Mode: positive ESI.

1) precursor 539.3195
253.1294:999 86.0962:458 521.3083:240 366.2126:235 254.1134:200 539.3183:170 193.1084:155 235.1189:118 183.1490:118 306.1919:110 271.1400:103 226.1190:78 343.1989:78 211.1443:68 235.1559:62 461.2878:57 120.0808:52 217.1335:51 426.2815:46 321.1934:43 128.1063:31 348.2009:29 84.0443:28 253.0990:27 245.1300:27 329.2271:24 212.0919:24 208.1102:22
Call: Best ion formula, uncertain: C25H43N6O7+. This scan alone may not settle the call. (p = 0.74). RT 4.7 min.
Peak assignments: 86.0962 C5H12N+; 120.0808 C8H10N+; 183.1490 C10H19N2O+; 193.1084 C9H13N4O+; 211.1443 C11H19N2O2+; 217.1335 C13H17N2O+; 226.1190 C10H16N3O3+; 235.1189 C11H15N4O2+; 235.1559 C12H19N4O+; 253.1294 C11H17N4O3+; 254.1134 C11H16N3O4+; 271.1400 C11H19N4O4+; 366.2126 C17H28N5O4+; 461.2878 C23H37N6O4+ loss of C2H6O3; 521.3083 C25H41N6O6+ loss of H2O; 539.3183 C25H43N6O7+ (precursor)

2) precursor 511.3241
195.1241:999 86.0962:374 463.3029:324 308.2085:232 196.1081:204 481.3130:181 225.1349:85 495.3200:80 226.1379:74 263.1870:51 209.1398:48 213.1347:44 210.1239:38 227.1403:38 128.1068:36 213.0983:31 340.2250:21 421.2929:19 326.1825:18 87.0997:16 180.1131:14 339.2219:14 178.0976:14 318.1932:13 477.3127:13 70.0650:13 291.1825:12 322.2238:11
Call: Best ion formula, uncertain: C24H43N6O6+. Class: Carboxylic acids and derivatives. This scan alone may not settle the call. (p = 0.81). RT 4.6 min.
Peak assignments: 86.0962 C5H12N+; 195.1241 C9H15N4O+; 196.1081 C9H14N3O2+; 209.1398 C10H17N4O+; 213.1347 C9H17N4O2+; 225.1349 C10H17N4O2+; 263.1870 C14H23N4O+; 308.2085 C15H26N5O2+; 463.3029 C23H39N6O4+ loss of CH4O2; 481.3130 C23H41N6O5+ loss of CH2O

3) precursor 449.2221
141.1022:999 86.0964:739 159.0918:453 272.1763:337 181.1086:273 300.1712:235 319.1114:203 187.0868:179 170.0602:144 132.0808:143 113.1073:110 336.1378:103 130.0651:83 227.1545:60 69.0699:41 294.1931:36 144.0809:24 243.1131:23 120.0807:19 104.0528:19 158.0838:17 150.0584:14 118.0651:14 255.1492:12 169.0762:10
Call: [M+H]+ of C22H32N4O4S; a weak lead is CSCCC(NC(=O)C(Cc1c[nH]c2ccccc12)NC(=O)C(N)CC(C)C)C(=O)O or something close to it. Class: Polypeptides. (p = 0.52). RT 4.7 min.
Peak assignments: 69.0699 C5H9+; 86.0964 C5H12N+; 113.1073 C6H13N2+; 130.0651 C9H8N+; 132.0808 C9H10N+; 141.1022 C7H13N2O+; 159.0918 C10H11N2+; 181.1086 C8H13N4O+; 187.0868 C11H11N2O+; 227.1545 C15H19N2+; 272.1763 C16H22N3O+; 300.1712 C17H22N3O2+; 319.1114 C16H19N2O3S+; 336.1378 C16H22N3O3S+
Structure candidates for C22H32N4O4S [M+H]+, most likely first: CCC(C)C(N)C(=O)NC(Cc1c[nH]c2ccccc12)C(=O)NC(CCSC)C(=O)O 18%; CSCCC(NC(=O)C(Cc1c[nH]c2ccccc12)NC(=O)C(N)CC(C)C)C(=O)O 5%; other 77%

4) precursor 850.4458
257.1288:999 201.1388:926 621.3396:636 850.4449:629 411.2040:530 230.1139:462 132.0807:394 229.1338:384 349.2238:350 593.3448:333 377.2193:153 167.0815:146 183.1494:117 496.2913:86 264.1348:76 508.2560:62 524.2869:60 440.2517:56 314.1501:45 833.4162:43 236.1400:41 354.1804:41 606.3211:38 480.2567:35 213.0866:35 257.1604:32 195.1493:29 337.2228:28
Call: Best ion formula, uncertain: C42H60N9O10+. (p = 0.59). RT 4.7 min.
Peak assignments: 132.0807 C9H10N+; 167.0815 C8H11N2O2+; 183.1494 C10H19N2O+; 201.1388 C13H17N2+; 229.1338 C14H17N2O+; 236.1400 C12H18N3O2+; 257.1288 C15H17N2O2+; 264.1348 C13H18N3O3+; 314.1501 C17H20N3O3+; 349.2238 C18H29N4O3+; 354.1804 C20H24N3O3+; 833.4162 C42H57N8O10+ loss of NH3; 850.4449 C42H60N9O10+ (precursor)

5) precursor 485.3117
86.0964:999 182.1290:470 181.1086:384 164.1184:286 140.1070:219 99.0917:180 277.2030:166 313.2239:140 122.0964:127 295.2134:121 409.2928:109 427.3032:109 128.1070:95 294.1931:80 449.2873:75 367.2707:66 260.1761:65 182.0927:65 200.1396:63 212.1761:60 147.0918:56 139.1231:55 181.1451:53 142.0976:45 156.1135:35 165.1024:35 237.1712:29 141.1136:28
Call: By mass alone: 164.1184 C9H14N3+, 147.0918 C9H11N2+, 140.1070 C8H14NO+, 139.1231 C8H15N2+, 128.1070 C7H14NO+, 122.0964 C8H12N+, 99.0917 C5H11N2+, 86.0964 C5H12N+. Often a marker: 86.0964 (leucine or isoleucine immonium); isomers are possible. RT 4.5 min.

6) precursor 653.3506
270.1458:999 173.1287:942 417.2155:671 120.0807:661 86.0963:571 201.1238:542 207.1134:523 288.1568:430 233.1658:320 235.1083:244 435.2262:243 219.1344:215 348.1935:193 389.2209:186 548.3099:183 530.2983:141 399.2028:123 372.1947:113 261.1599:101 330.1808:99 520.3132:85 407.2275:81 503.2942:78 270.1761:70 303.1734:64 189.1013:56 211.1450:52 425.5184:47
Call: Best ion formula, uncertain: C30H49N6O10+. (p = 0.58). RT 4.6 min.
Peak assignments: 86.0963 C5H12N+; 120.0807 C8H10N+; 173.1287 C8H17N2O2+; 201.1238 C9H17N2O3+; 207.1134 C11H15N2O2+; 211.1450 C11H19N2O2+; 233.1658 C14H21N2O+; 235.1083 C12H15N2O3+; 261.1599 C15H21N2O2+; 270.1458 C12H20N3O4+; 270.1761 C8H24N5O5+; 303.1734 C22H23O+; 330.1808 C18H24N3O3+; 389.2209 C22H31NO5+•; 417.2155 C23H31NO6+•; 435.2262 C23H33NO7+•
Structure candidates for C30H48N6O10 [M+H]+, most likely first: CCC(C)C(NC(=O)C(N)CO)C(=O)NC(CO)C(=O)NC(Cc1ccccc1)C(=O)NC(C(=O)NC(C(=O)O)C(C)O)C(C)C (in silico) 11%; other 89%

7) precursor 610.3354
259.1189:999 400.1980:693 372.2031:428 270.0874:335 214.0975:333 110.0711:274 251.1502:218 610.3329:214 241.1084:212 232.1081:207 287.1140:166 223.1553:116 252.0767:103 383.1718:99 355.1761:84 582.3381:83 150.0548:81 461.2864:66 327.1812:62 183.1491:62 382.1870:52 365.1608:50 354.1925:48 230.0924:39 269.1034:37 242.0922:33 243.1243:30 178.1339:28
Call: Likely formula C31H43N7O6 ([M+H]+, ion C31H44N7O6+). (p = 0.86). RT 4.6 min.
Peak assignments: 110.0711 C5H8N3+; 150.0548 C8H8NO2+; 183.1491 C10H19N2O+; 214.0975 C12H12N3O+; 223.1553 C11H19N4O+; 232.1081 C12H14N3O2+; 241.1084 C13H13N4O+; 251.1502 C12H19N4O2+; 252.0767 C14H10N3O2+; 259.1189 C13H15N4O2+; 270.0874 C14H12N3O3+; 287.1140 C14H15N4O3+; 355.1761 C19H23N4O3+; 365.1608 C20H21N4O3+; 372.2031 C19H26N5O3+; 382.1870 C20H24N5O3+; 383.1718 C20H23N4O4+; 400.1980 C20H26N5O4+; 461.2864 C23H37N6O4+; 582.3381 C30H44N7O5+ loss of CO; 610.3329 C31H44N7O6+ (precursor)

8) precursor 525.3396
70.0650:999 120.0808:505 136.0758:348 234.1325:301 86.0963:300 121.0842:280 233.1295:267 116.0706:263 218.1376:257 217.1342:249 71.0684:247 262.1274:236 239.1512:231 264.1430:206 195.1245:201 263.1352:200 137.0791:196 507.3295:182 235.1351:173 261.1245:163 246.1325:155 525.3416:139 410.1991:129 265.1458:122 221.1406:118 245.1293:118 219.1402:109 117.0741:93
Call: Precursor loses H2O to 507.3295. By mass alone: 136.0758 C8H10NO+, 120.0808 C8H10N+, 116.0706 C5H10NO2+, 86.0963 C5H12N+, 70.0650 C4H8N+. Often a marker: 136.0758 (tyrosine immonium), 120.0808 (phenylalanine immonium), 86.0963 (leucine or isoleucine immonium); isomers are possible. RT 4.5 min.

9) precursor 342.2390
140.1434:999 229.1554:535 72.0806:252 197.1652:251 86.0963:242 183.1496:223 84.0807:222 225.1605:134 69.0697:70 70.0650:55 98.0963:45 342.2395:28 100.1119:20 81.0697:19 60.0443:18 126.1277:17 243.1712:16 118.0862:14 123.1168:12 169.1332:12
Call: Likely formula C17H31N3O4 ([M+H]+, ion C17H32N3O4+). Class: Carboxylic acids and derivatives. (p = 0.84). RT 4.7 min.
Peak assignments: 69.0697 C5H9+; 70.0650 C4H8N+; 72.0806 C4H10N+; 84.0807 C5H10N+; 86.0963 C5H12N+; 98.0963 C6H12N+; 140.1434 C9H18N+; 183.1496 C10H19N2O+; 197.1652 C11H21N2O+; 225.1605 C12H21N2O2+; 229.1554 C11H21N2O3+; 342.2395 C17H32N3O4+ (precursor)

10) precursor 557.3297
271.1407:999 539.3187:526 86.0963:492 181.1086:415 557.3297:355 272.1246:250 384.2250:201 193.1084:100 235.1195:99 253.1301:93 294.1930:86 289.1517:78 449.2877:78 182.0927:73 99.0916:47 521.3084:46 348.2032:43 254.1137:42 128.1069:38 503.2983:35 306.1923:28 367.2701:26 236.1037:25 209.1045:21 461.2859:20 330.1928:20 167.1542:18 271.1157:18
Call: Precursor loses H2O to 539.3187. By mass alone: 86.0963 C5H12N+. Often a marker: 86.0963 (leucine or isoleucine immonium); isomers are possible. RT 4.6 min.

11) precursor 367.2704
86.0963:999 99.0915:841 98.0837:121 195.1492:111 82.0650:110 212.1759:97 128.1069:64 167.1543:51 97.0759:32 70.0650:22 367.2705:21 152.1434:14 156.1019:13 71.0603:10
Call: Candidate ion formulas, none certain: C19H35N4O3+ (100% of fragment height). If right, neutral C19H34N4O3, [M+H]+. Assuming C19H35N4O3+: fragment formulas: 212.1759 C11H22N3O+, 195.1492 C11H19N2O+, 167.1543 C10H19N2+, 128.1069 C7H14NO+, 99.0915 C5H11N2+, 86.0963 C5H12N+, 82.0650 C5H8N+. RT 4.5 min.

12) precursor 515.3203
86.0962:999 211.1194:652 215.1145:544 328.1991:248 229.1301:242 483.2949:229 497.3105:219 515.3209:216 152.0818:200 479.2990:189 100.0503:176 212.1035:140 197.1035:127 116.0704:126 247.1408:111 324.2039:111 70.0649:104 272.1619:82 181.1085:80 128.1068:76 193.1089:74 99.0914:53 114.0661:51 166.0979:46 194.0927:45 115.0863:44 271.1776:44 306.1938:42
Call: Best ion formula, uncertain: C23H43N6O7+. Another ion of the same compound would help confirm this. (p = 0.65). RT 4.5 min.
Peak assignments: 70.0649 C4H8N+; 86.0962 C5H12N+; 99.0914 C5H11N2+; 100.0503 C3H6N3O+; 114.0661 C4H8N3O+; 115.0863 C5H11N2O+; 116.0704 C5H10NO2+; 128.1068 C7H14NO+; 152.0818 C7H10N3O+; 166.0979 C8H12N3O+; 181.1085 C8H13N4O+; 193.1089 C9H13N4O+; 194.0927 C9H12N3O2+; 197.1035 C8H13N4O2+; 211.1194 C9H15N4O2+; 212.1035 C9H14N3O3+; 215.1145 C8H15N4O3+; 229.1301 C9H17N4O3+; 247.1408 C9H19N4O4+; 324.2039 C15H26N5O3+; 479.2990 C23H39N6O5+ loss of 2 H2O; 515.3209 C23H43N6O7+ (precursor)

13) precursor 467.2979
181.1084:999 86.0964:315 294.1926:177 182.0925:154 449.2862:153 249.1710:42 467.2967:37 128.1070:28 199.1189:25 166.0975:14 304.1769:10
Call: Best ion formula, uncertain: C22H39N6O5+. (p = 0.50). RT 4.7 min.
Peak assignments: 86.0964 C5H12N+; 181.1084 C8H13N4O+; 182.0925 C8H12N3O2+; 249.1710 C13H21N4O+; 294.1926 C14H24N5O2+; 449.2862 C22H37N6O4+ loss of H2O; 467.2967 C22H39N6O5+ (precursor)

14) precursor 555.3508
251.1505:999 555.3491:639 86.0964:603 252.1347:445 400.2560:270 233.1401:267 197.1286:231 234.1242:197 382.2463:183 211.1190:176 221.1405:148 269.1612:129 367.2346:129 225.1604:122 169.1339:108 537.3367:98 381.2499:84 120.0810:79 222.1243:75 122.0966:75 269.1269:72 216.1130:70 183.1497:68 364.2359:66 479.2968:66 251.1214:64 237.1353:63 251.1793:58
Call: Best ion formula, uncertain: C26H47N6O7+. (p = 0.62). RT 4.5 min.
Peak assignments: 86.0964 C5H12N+; 120.0810 C8H10N+; 122.0966 C8H12N+; 169.1339 C9H17N2O+; 183.1497 C10H19N2O+; 197.1286 C10H17N2O2+; 211.1190 C9H15N4O2+; 216.1130 C12H14N3O+; 222.1243 C11H16N3O2+; 225.1604 C12H21N2O2+; 233.1401 C12H17N4O+; 234.1242 C12H16N3O2+; 237.1353 C11H17N4O2+; 251.1505 C12H19N4O2+; 251.1793 C19H23+; 252.1347 C12H18N3O3+; 269.1612 C12H21N4O3+; 367.2346 C18H31N4O4+; 381.2499 C19H33N4O4+; 400.2560 C18H34N5O5+; 479.2968 C23H39N6O5+ loss of C3H8O2; 555.3491 C26H47N6O7+ (precursor)

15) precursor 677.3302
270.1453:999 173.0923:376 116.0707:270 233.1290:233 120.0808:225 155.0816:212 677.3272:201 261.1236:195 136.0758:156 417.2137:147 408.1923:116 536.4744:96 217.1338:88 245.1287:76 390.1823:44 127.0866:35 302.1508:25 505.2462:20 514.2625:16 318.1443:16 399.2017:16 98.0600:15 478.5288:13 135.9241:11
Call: Likely NC(Cc1ccc(O)cc1)C(=O)N1CCCC1C(=O)NC(Cc1ccccc1)C(=O)N1CCCC1C(=O)NCC(=O)N1CCCC1C(=O)O or a close isomer (C35H44N6O8, [M+H]+). Class: Carboxylic acids and derivatives. (p = 0.72). RT 4.5 min.
Peak assignments: 116.0707 C5H10NO2+; 120.0808 C8H10N+; 136.0758 C8H10NO+; 155.0816 C7H11N2O2+; 173.0923 C7H13N2O3+; 217.1338 C13H17N2O+; 233.1290 C13H17N2O2+; 245.1287 C14H17N2O2+; 261.1236 C14H17N2O3+; 270.1453 C12H20N3O4+; 390.1823 C23H24N3O3+; 408.1923 C23H26N3O4+; 417.2137 C21H29N4O5+; 677.3272 C35H45N6O8+ (precursor)
Structure candidates for C35H44N6O8 [M+H]+, most likely first: NC(Cc1ccc(O)cc1)C(=O)N1CCCC1C(=O)NC(Cc1ccccc1)C(=O)N1CCCC1C(=O)NCC(=O)N1CCCC1C(=O)O 72%; other 28%

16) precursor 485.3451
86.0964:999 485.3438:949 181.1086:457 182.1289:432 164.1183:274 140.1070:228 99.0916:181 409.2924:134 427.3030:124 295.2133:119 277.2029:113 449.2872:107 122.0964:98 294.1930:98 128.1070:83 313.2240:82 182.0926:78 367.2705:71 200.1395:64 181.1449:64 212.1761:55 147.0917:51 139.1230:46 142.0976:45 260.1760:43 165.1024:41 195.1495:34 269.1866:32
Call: Likely formula C23H44N6O5 ([M+H]+, ion C23H45N6O5+). Class: Carboxylic acids and derivatives. (p = 0.85). RT 4.5 min.
Peak assignments: 86.0964 C5H12N+; 99.0916 C5H11N2+; 122.0964 C8H12N+; 128.1070 C7H14NO+; 139.1230 C8H15N2+; 140.1070 C8H14NO+; 142.0976 C6H12N3O+; 147.0917 C9H11N2+; 164.1183 C9H14N3+; 165.1024 C9H13N2O+; 181.1086 C8H13N4O+; 181.1449 C9H17N4+; 182.0926 C8H12N3O2+; 182.1289 C9H16N3O+; 200.1395 C9H18N3O2+; 212.1761 C11H22N3O+; 260.1760 C15H22N3O+; 277.2029 C15H25N4O+; 294.1930 C14H24N5O2+; 295.2133 C15H27N4O2+; 313.2240 C15H29N4O3+; 367.2705 C19H35N4O3+; 409.2924 C20H37N6O3+ loss of C3H8O2; 427.3030 C20H39N6O4+ loss of C3H6O; 485.3438 C23H45N6O5+ (precursor)

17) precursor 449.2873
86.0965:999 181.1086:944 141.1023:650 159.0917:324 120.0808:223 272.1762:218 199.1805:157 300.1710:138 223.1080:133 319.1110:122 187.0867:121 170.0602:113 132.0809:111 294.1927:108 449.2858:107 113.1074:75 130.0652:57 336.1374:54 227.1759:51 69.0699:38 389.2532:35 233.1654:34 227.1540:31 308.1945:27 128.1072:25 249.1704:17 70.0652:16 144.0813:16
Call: [M+Na]+ of C20H38N6O4; a weak lead is leupeptin, CC(=O)NC(CC(C)C)C(=O)NC(CC(C)C)C(=O)NC(C=O)CCCNC(=N)N or something close to it. Class: Carboxylic acids and derivatives. Another ion of the same compound would help confirm this. (p = 0.58). RT 4.7 min.
Peak assignments: 86.0965 C5H12N+; 113.1074 C6H13N2+; 120.0808 C8H10N+; 130.0652 C9H8N+; 132.0809 C9H10N+; 141.1023 C7H13N2O+; 159.0917 C10H11N2+; 170.0602 C11H8NO+; 181.1086 C8H13N4O+; 187.0867 C11H11N2O+; 199.1805 C11H23N2O+; 223.1080 C11H15N2O3+; 227.1759 C12H23N2O2+; 294.1927 C14H24N5O2+; 300.1710 C17H22N3O2+; 449.2858 C20H38N6NaO4+ (precursor)

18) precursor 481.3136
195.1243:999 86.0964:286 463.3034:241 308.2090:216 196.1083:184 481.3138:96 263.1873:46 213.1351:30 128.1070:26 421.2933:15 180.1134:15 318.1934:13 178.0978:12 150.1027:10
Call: Likely formula C23H40N6O5 ([M+H]+, ion C23H41N6O5+). Another ion of the same compound would help confirm this. (p = 0.87). RT 4.6 min.
Peak assignments: 86.0964 C5H12N+; 195.1243 C9H15N4O+; 196.1083 C9H14N3O2+; 263.1873 C14H23N4O+; 308.2090 C15H26N5O2+; 463.3034 C23H39N6O4+ loss of H2O; 481.3138 C23H41N6O5+ (precursor)

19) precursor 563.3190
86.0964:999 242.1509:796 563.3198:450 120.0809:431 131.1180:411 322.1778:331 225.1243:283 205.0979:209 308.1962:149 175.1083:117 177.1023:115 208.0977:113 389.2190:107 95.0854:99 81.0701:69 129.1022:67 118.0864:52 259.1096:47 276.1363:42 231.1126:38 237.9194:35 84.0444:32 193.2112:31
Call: Best ion formula, uncertain: C27H43N6O7+. (p = 0.51). RT 4.6 min.
Peak assignments: 81.0701 C6H9+; 86.0964 C5H12N+; 95.0854 C7H11+; 118.0864 C5H12NO2+; 120.0809 C8H10N+; 129.1022 C6H13N2O+; 131.1180 C6H15N2O+; 175.1083 C7H15N2O3+; 177.1023 C10H13N2O+; 205.0979 C11H13N2O2+; 208.0977 C11H14NO3+; 225.1243 C11H17N2O3+; 242.1509 C11H20N3O3+; 308.1962 C16H26N3O3+; 389.2190 C20H29N4O4+; 563.3198 C27H43N6O7+ (precursor)

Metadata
Source: Burkholderia
Mass spectrometer: Orbitrap ID-X
Medium: M20
Method: Orbitrap ID-X LC-MS/MS
Extract: butanol
Project: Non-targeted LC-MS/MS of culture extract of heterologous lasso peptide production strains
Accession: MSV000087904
